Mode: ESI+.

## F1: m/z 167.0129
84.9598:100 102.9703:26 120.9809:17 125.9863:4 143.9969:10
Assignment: Likely inorganic or metal-containing ion. Elutes at 7.6 min.

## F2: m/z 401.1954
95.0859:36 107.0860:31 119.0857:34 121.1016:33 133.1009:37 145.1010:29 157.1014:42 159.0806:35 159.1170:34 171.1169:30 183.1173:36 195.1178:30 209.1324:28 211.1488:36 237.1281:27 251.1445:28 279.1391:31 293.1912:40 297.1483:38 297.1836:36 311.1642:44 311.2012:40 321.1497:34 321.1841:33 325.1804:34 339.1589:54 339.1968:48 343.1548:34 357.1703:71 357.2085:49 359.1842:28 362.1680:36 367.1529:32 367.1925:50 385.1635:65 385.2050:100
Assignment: Tentative composition C23H29O6+. A better scan would help confirm this. Elutes at 7.3 min.
Possible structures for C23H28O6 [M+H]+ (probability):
CC12CCC(=O)C=C1CC(C(=O)O)C1C3CCC4(CCC(=O)O4)C3(C)CC3OC312 0.18
CC12CC3OC34C(C3CC5(CC(=O)CCC54C)OC3=O)C1CCC21CCC(=O)O1 0.07
not listed 0.75
Peaks:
m/z 95.0859 C7H11+
m/z 107.0860 C8H11+
m/z 119.0857 C9H11+
m/z 121.1016 C9H13+
m/z 133.1009 C10H13+
m/z 145.1010 C11H13+
m/z 157.1014 C12H13+
m/z 159.0806 C11H11O+
m/z 159.1170 C12H15+
m/z 171.1169 C13H15+
m/z 183.1173 C14H15+
m/z 195.1178 C15H15+
m/z 209.1324 C16H17+
m/z 211.1488 C16H19+
m/z 237.1281 C17H17O+
m/z 279.1391 C19H19O2+
m/z 293.1912 C21H25O+
m/z 297.1483 C19H21O3+
m/z 311.1642 C20H23O3+ (C3H6O3 lost)
m/z 311.2012 C21H27O2+ (C2H2O4 lost)
m/z 321.1497 C21H21O3+ (C2H8O3 lost)
m/z 321.1841 C22H25O2+ (CH4O4 lost)
m/z 325.1804 C21H25O3+ (C2H4O3 lost)
m/z 339.1589 C21H23O4+ (C2H6O2 lost)
m/z 339.1968 C22H27O3+ (CH2O3 lost)
m/z 343.1548 C20H23O5+ (C3H6O lost)
m/z 357.1703 C21H25O5+ (C2H4O lost)

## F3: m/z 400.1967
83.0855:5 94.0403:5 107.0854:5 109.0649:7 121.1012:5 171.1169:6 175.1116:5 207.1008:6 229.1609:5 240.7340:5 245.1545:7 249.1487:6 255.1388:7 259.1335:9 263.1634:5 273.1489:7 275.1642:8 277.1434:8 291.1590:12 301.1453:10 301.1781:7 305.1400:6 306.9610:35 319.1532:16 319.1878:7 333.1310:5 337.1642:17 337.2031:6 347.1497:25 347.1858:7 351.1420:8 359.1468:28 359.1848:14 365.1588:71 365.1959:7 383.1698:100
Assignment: Likely formula C19H26O8 ([M+NH4]+, ion C19H30NO8+). Elutes at 7.5 min.
Peaks:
m/z 83.0855 C6H11+
m/z 107.0854 C8H11+
m/z 109.0649 C7H9O+
m/z 121.1012 C9H13+
m/z 171.1169 C13H15+
m/z 175.1116 C12H15O+
m/z 245.1545 C16H21O2+
m/z 249.1487 C15H21O3+
m/z 255.1388 C17H19O2+
m/z 259.1335 C16H19O3+
m/z 273.1489 C17H21O3+
m/z 275.1642 C17H23O3+
m/z 277.1434 C16H21O4+
m/z 291.1590 C17H23O4+
m/z 319.1532 C18H23O5+ (CH7NO3 lost)
m/z 337.1642 C18H25O6+ (CH5NO2 lost)
m/z 347.1497 C19H23O6+ (2 H2O + NH3 lost)
m/z 365.1588 C19H25O7+ (H2O + NH3 lost)
m/z 383.1698 C19H27O8+ (NH3 lost)

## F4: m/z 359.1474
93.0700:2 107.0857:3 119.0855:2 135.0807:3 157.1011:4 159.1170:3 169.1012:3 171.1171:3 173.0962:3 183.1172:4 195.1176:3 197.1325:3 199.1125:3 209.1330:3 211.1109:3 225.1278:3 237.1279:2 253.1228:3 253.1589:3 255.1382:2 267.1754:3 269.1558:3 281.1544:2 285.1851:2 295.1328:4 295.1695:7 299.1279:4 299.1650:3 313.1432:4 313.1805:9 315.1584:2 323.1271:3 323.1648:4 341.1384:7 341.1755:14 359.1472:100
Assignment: Tentative composition C20H23O6+. May be an in-source fragment. Elutes at 7.2 min.
Peaks:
m/z 93.0700 C7H9+
m/z 107.0857 C8H11+
m/z 119.0855 C9H11+
m/z 135.0807 C9H11O+
m/z 157.1011 C12H13+
m/z 159.1170 C12H15+
m/z 169.1012 C13H13+
m/z 171.1171 C13H15+
m/z 173.0962 C12H13O+
m/z 183.1172 C14H15+
m/z 195.1176 C15H15+
m/z 197.1325 C15H17+
m/z 199.1125 C14H15O+
m/z 209.1330 C16H17+
m/z 225.1278 C16H17O+
m/z 237.1279 C17H17O+
m/z 253.1228 C17H17O2+
m/z 253.1589 C18H21O+
m/z 255.1382 C17H19O2+
m/z 281.1544 C19H21O2+ (CH2O4 lost)
m/z 295.1328 C19H19O3+ (CH2O2 + H2O lost)
m/z 299.1279 C18H19O4+ (C2H4O2 lost)
m/z 313.1432 C19H21O4+ (CH2O2 lost)
m/z 315.1584 C19H23O4+ (CO2 lost)
m/z 323.1271 C20H19O4+ (2 H2O lost)
m/z 341.1384 C20H21O5+ (H2O lost)
m/z 359.1472 precursor

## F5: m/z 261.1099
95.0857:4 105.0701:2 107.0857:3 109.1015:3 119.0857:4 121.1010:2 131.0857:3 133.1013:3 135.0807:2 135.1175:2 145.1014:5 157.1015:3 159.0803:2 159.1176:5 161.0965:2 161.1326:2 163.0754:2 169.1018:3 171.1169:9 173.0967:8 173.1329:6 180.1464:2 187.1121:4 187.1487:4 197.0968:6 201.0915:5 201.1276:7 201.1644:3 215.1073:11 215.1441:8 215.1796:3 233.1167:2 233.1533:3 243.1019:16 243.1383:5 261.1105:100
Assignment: Likely formula C13H18O4 ([M+Na]+, ion C13H18NaO4+). A better scan would help confirm this. Elutes at 7.4 min.
Peaks:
m/z 95.0857 C7H11+
m/z 105.0701 C8H9+
m/z 107.0857 C8H11+
m/z 109.1015 C8H13+
m/z 119.0857 C9H11+
m/z 121.1010 C9H13+
m/z 131.0857 C10H11+
m/z 133.1013 C10H13+
m/z 135.0807 C9H11O+
m/z 135.1175 C10H15+
m/z 145.1014 C11H13+
m/z 157.1015 C12H13+
m/z 159.0803 C11H11O+
m/z 159.1176 C12H15+
m/z 161.0965 C11H13O+
m/z 163.0754 C10H11O2+ (C3H7NaO2 lost)
m/z 169.1018 C13H13+ (H5NaO4 lost)
m/z 173.0967 C12H13O+ (CH5NaO3 lost)
m/z 187.1121 C13H15O+ (H3NaO3 lost)
m/z 201.0915 C13H13O2+ (H5NaO2 lost)
m/z 261.1105 precursor

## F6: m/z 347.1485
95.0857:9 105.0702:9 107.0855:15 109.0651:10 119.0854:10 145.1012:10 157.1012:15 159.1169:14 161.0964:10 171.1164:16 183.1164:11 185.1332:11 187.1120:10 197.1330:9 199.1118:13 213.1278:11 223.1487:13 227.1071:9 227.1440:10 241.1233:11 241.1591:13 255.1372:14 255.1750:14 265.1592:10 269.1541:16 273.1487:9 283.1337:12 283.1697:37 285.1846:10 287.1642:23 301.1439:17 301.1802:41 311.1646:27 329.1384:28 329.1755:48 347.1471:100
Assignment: Neutral losses: H2O to 329.1384, CH2O2 to 301.1439, CH2O2 + H2O to 283.1337, C6H8O6 to 171.1164. Low-mass fragments fit 171.1164 C13H15+, 159.1169 C12H15+, 157.1012 C12H13+, 145.1012 C11H13+, 119.0854 C9H11+, 109.0651 C7H9O+, 107.0855 C8H11+, 105.0702 C8H9+, 95.0857 C7H11+. No confident formula. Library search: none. Elutes at 7.2 min.

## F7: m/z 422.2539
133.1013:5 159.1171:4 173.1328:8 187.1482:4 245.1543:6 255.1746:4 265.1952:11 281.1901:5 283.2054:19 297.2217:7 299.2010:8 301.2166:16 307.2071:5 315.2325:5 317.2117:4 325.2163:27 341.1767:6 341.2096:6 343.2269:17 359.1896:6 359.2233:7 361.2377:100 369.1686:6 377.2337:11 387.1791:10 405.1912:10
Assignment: Likely formula C23H32O6 ([M+NH4]+, ion C23H36NO6+). Elutes at 7.2 min.
Peaks:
m/z 133.1013 C10H13+
m/z 159.1171 C12H15+
m/z 173.1328 C13H17+
m/z 187.1482 C14H19+
m/z 245.1543 C16H21O2+
m/z 255.1746 C18H23O+
m/z 265.1952 C20H25+
m/z 281.1901 C20H25O+
m/z 283.2054 C20H27O+
m/z 297.2217 C21H29O+
m/z 299.2010 C20H27O2+
m/z 301.2166 C20H29O2+
m/z 307.2071 C22H27O+
m/z 315.2325 C21H31O2+
m/z 317.2117 C20H29O3+
m/z 325.2163 C22H29O2+ (CH7NO4 lost)
m/z 343.2269 C22H31O3+ (CH5NO3 lost)
m/z 359.2233 C22H31O4+ (CH5NO2 lost)
m/z 361.2377 C22H33O4+ (CH3NO2 lost)
m/z 377.2337 C22H33O5+ (CH3NO lost)

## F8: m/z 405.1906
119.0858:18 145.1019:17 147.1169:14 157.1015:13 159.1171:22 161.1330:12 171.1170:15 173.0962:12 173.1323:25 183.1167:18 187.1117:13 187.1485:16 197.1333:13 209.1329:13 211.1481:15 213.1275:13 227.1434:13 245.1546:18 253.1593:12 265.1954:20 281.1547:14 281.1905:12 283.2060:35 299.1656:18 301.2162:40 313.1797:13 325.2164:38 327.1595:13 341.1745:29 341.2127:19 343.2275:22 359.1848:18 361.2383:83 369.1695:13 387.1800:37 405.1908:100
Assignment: Tentative composition C22H29O7+. Elutes at 7.2 min.
Peaks:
m/z 119.0858 C9H11+
m/z 145.1019 C11H13+
m/z 147.1169 C11H15+
m/z 157.1015 C12H13+
m/z 159.1171 C12H15+
m/z 161.1330 C12H17+
m/z 171.1170 C13H15+
m/z 173.0962 C12H13O+
m/z 173.1323 C13H17+
m/z 183.1167 C14H15+
m/z 187.1117 C13H15O+
m/z 187.1485 C14H19+
m/z 197.1333 C15H17+
m/z 209.1329 C16H17+
m/z 211.1481 C16H19+
m/z 213.1275 C15H17O+
m/z 227.1434 C16H19O+
m/z 245.1546 C16H21O2+
m/z 253.1593 C18H21O+
m/z 265.1954 C20H25+
m/z 281.1547 C19H21O2+
m/z 281.1905 C20H25O+
m/z 283.2060 C20H27O+
m/z 299.1656 C19H23O3+
m/z 313.1797 C20H25O3+ (C2H4O4 lost)
m/z 327.1595 C20H23O4+ (C2H6O3 lost)
m/z 341.1745 C21H25O4+ (CH2O2 + H2O lost)
m/z 359.1848 C21H27O5+ (CH2O2 lost)
m/z 369.1695 C22H25O5+ (2 H2O lost)
m/z 387.1800 C22H27O6+ (H2O lost)
m/z 405.1908 precursor

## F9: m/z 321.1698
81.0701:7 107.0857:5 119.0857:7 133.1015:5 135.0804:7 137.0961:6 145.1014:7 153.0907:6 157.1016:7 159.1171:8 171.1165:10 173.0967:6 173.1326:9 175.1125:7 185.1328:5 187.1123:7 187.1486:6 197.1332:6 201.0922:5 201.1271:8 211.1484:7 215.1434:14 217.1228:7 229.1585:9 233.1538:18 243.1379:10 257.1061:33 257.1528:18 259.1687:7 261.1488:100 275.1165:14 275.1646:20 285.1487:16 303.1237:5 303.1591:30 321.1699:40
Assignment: Likely formula C18H24O5 ([M+H]+, ion C18H25O5+). Elutes at 7.3 min.
Peaks:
m/z 81.0701 C6H9+
m/z 107.0857 C8H11+
m/z 119.0857 C9H11+
m/z 133.1015 C10H13+
m/z 135.0804 C9H11O+
m/z 137.0961 C9H13O+
m/z 145.1014 C11H13+
m/z 153.0907 C9H13O2+
m/z 157.1016 C12H13+
m/z 159.1171 C12H15+
m/z 171.1165 C13H15+
m/z 173.0967 C12H13O+
m/z 173.1326 C13H17+
m/z 175.1125 C12H15O+
m/z 185.1328 C14H17+
m/z 187.1123 C13H15O+
m/z 187.1486 C14H19+
m/z 197.1332 C15H17+
m/z 201.1271 C14H17O+
m/z 211.1484 C16H19+
m/z 215.1434 C15H19O+
m/z 217.1228 C14H17O2+
m/z 229.1585 C16H21O+ (C2H4O4 lost)
m/z 233.1538 C15H21O2+ (C3H4O3 lost)
m/z 243.1379 C16H19O2+ (C2H6O3 lost)
m/z 259.1687 C17H23O2+ (CH2O3 lost)
m/z 261.1488 C16H21O3+ (C2H4O2 lost)
m/z 275.1646 C17H23O3+ (CH2O2 lost)
m/z 285.1487 C18H21O3+ (2 H2O lost)
m/z 303.1591 C18H23O4+ (H2O lost)
m/z 321.1699 precursor

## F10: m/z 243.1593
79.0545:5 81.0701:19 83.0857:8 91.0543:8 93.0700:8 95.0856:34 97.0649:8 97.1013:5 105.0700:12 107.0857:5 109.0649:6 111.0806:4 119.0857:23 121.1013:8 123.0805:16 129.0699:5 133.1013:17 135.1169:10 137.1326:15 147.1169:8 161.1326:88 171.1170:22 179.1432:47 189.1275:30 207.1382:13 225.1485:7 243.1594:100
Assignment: Likely formula C13H22O4 ([M+H]+, ion C13H23O4+). Class: Fatty Acyls. Elutes at 7.8 min.
Peaks:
m/z 79.0545 C6H7+
m/z 81.0701 C6H9+
m/z 83.0857 C6H11+
m/z 91.0543 C7H7+
m/z 93.0700 C7H9+
m/z 95.0856 C7H11+
m/z 97.0649 C6H9O+
m/z 97.1013 C7H13+
m/z 105.0700 C8H9+
m/z 107.0857 C8H11+
m/z 109.0649 C7H9O+
m/z 111.0806 C7H11O+
m/z 119.0857 C9H11+
m/z 121.1013 C9H13+
m/z 123.0805 C8H11O+
m/z 129.0699 C10H9+
m/z 133.1013 C10H13+
m/z 135.1169 C10H15+
m/z 137.1326 C10H17+
m/z 147.1169 C11H15+ (C2H8O4 lost)
m/z 161.1326 C12H17+ (CH6O4 lost)
m/z 171.1170 C13H15+ (H8O4 lost)
m/z 179.1432 C12H19O+ (CH2O2 + H2O lost)
m/z 189.1275 C13H17O+ (3 H2O lost)
m/z 207.1382 C13H19O2+ (2 H2O lost)
m/z 225.1485 C13H21O3+ (H2O lost)
m/z 243.1594 precursor

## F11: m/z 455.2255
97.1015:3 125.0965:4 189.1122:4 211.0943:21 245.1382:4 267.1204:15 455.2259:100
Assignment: Tentative composition C21H36NaO9+. Elutes at 7.9 min.
Peaks:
m/z 97.1015 C7H13+
m/z 125.0965 C8H13O+
m/z 189.1122 C9H17O4+
m/z 211.0943 C9H16NaO4+
m/z 245.1382 C12H21O5+
m/z 267.1204 C12H20NaO5+
m/z 455.2259 precursor

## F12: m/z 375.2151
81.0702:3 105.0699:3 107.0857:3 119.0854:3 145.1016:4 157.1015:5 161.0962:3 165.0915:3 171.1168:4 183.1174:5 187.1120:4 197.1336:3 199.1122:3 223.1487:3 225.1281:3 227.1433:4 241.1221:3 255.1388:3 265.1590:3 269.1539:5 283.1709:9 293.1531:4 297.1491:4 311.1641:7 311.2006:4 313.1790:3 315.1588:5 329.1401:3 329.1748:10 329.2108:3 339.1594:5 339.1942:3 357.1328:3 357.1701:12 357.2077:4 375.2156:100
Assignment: Neutral losses: 2 H2O to 339.1942, CH2O2 to 329.2108. Low-mass fragments fit 171.1168 C13H15+, 165.0915 C10H13O2+, 157.1015 C12H13+, 145.1016 C11H13+, 119.0854 C9H11+, 107.0857 C8H11+, 105.0699 C8H9+, 81.0702 C6H9+. No confident formula. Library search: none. Elutes at 7.5 min.

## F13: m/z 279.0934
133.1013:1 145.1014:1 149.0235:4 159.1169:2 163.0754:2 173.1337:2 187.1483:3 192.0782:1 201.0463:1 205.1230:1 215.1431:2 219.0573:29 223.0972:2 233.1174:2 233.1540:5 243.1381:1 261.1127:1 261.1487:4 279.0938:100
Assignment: The ion is C18H16OP+. Elutes at 7.7 min.

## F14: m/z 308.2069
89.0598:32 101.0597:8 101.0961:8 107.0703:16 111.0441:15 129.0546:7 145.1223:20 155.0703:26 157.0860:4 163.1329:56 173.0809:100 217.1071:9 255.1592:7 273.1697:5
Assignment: The ion is C14H30NO6+. Elutes at 7.6 min.
Peaks:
m/z 89.0598 C4H9O2+
m/z 101.0597 C5H9O2+
m/z 101.0961 C6H13O+
m/z 107.0703 C4H11O3+
m/z 111.0441 C6H7O2+
m/z 129.0546 C6H9O3+
m/z 145.1223 C8H17O2+
m/z 155.0703 C8H11O3+
m/z 157.0860 C8H13O3+
m/z 163.1329 C8H19O3+
m/z 255.1592 C14H23O4+ (2 H2O + NH3 lost)
m/z 273.1697 C14H25O5+ (H2O + NH3 lost)

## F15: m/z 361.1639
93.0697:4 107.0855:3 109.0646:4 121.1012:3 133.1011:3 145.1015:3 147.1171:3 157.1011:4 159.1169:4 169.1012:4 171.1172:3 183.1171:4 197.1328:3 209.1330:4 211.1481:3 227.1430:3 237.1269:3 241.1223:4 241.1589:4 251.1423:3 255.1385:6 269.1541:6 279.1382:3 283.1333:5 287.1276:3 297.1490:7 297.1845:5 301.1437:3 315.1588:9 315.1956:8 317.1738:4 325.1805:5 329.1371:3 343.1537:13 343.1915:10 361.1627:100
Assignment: Neutral losses: H2O to 343.1537, CO2 to 317.1738, CH2O2 to 315.1588, CH2O2 + H2O to 297.1490. Low-mass fragments fit 171.1172 C13H15+, 169.1012 C13H13+, 159.1169 C12H15+, 157.1011 C12H13+, 147.1171 C11H15+, 145.1015 C11H13+, 133.1011 C10H13+, 121.1012 C9H13+, 109.0646 C7H9O+, 107.0855 C8H11+, 93.0697 C7H9+. No confident formula. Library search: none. Elutes at 7.6 min.

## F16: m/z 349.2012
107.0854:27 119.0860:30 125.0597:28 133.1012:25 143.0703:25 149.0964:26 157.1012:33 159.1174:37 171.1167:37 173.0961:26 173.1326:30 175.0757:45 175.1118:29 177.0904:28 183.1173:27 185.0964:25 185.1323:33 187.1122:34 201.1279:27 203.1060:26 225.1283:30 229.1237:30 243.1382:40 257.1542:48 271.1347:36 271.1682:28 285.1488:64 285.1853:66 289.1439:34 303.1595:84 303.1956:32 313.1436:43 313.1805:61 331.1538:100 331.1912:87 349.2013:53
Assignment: Likely formula C20H28O5 ([M+H]+, ion C20H29O5+). Elutes at 7.4 min.
Peaks:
m/z 107.0854 C8H11+
m/z 119.0860 C9H11+
m/z 125.0597 C7H9O2+
m/z 133.1012 C10H13+
m/z 143.0703 C7H11O3+
m/z 149.0964 C10H13O+
m/z 157.1012 C12H13+
m/z 159.1174 C12H15+
m/z 171.1167 C13H15+
m/z 173.0961 C12H13O+
m/z 173.1326 C13H17+
m/z 175.0757 C11H11O2+
m/z 175.1118 C12H15O+
m/z 177.0904 C11H13O2+
m/z 183.1173 C14H15+
m/z 185.0964 C13H13O+
m/z 185.1323 C14H17+
m/z 187.1122 C13H15O+
m/z 201.1279 C14H17O+
m/z 203.1060 C13H15O2+
m/z 243.1382 C16H19O2+
m/z 257.1542 C17H21O2+ (C3H8O3 lost)
m/z 285.1488 C18H21O3+ (C2H8O2 lost)
m/z 285.1853 C19H25O2+ (CH2O2 + H2O lost)
m/z 289.1439 C17H21O4+ (C3H8O lost)
m/z 303.1595 C18H23O4+ (C2H6O lost)
m/z 303.1956 C19H27O3+ (CH2O2 lost)
m/z 313.1805 C20H25O3+ (2 H2O lost)
m/z 331.1912 C20H27O4+ (H2O lost)
m/z 349.2013 precursor

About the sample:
Source given for the study: environmental samples
MS platform: Q Exactive
Preparation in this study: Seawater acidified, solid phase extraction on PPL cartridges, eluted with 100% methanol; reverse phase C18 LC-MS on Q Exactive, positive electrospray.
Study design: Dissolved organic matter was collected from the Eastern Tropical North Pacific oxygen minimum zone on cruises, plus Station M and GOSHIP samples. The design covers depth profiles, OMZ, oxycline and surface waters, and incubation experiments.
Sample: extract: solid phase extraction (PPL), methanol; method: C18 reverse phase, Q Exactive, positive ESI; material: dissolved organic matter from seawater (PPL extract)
Study: Lab ETNP 2017 and 2018
